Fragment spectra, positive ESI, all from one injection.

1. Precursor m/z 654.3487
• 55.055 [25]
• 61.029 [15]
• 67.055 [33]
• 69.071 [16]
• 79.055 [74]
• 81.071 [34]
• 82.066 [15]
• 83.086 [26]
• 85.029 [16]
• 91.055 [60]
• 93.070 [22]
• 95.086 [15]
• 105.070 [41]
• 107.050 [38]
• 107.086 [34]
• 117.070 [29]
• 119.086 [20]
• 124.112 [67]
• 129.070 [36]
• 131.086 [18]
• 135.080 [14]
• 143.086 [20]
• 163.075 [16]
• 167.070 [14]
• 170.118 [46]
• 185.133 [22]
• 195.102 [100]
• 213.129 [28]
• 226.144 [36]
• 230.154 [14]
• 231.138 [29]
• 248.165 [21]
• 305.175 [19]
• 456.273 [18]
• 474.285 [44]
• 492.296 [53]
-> Tentative composition C33H52NO12+. (p = 0.83). Collision energy 27.5.
Assigned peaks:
  55.055 C4H7+
  61.029 C2H5O2+
  67.055 C5H7+
  69.071 C5H9+
  79.055 C6H7+
  81.071 C6H9+
  82.066 C5H8N+
  83.086 C6H11+
  85.029 C4H5O2+
  91.055 C7H7+
  93.070 C7H9+
  95.086 C7H11+
  105.070 C8H9+
  107.050 C7H7O+
  107.086 C8H11+
  117.070 C9H9+
  119.086 C9H11+
  124.112 C8H14N+
  129.070 C10H9+
  131.086 C10H11+
  135.080 C9H11O+
  143.086 C11H11+
  163.075 C10H11O2+
  167.070 C9H11O3+
  170.118 C9H16NO2+
  185.133 C14H17+
  195.102 C11H15O3+
  226.144 C12H20NO3+
  230.154 C15H20NO+
  231.138 C15H19O2+
  248.165 C15H22NO2+
  305.175 C18H25O4+
  456.273 C27H38NO5+
  474.285 C27H40NO6+
  492.296 C27H42NO7+

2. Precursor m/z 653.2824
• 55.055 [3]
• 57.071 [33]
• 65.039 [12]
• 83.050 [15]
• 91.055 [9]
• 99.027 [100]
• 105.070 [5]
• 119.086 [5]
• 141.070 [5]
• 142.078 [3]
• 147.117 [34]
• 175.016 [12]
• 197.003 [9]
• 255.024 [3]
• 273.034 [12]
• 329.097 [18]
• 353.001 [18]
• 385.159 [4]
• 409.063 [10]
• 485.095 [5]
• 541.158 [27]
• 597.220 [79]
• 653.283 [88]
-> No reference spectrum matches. No confident formula. Neutral losses: C4H8 to 597.220. Low-mass fragments fit 147.117 C11H15+, 119.086 C9H11+, 91.055 C7H7+, 83.050 C5H7O+. Collision energy 27.5.

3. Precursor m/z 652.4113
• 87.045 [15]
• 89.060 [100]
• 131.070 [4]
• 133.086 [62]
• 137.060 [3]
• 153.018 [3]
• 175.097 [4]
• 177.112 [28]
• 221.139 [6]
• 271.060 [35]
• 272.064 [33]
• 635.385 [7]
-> Likely HO-PEG14-OH, OCCOCCOCCOCCOCCOCCOCCOCCOCCOCCOCCOCCOCCOCCO (C28H58O15, [M+NH4]+). Class: Organooxygen compounds. (p = 0.81). Collision energy 27.5.
Ranked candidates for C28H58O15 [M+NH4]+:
  81% HO-PEG14-OH, OCCOCCOCCOCCOCCOCCOCCOCCOCCOCCOCCOCCOCCOCCO
  19% other
Assigned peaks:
  87.045 C4H7O2+
  89.060 C4H9O2+ (piece *CCOCCO)
  131.070 C6H11O3+
  133.086 C6H13O3+ (piece *CCOCCOCCO)
  175.097 C8H15O4+
  177.112 C8H17O4+ (piece *CCOCCOCCOCCO)
  221.139 C10H21O5+ (piece *CCOCCOCCOCCOCCO)
  271.060 C15H11O5+
  635.385 C28H59O15+

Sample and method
Species named by the depositors: Erythrina variegata
Acquired on: Q Exactive
Dataset: Reference metabolome of Erythrina variegata, several tissues, redundant spectra removed
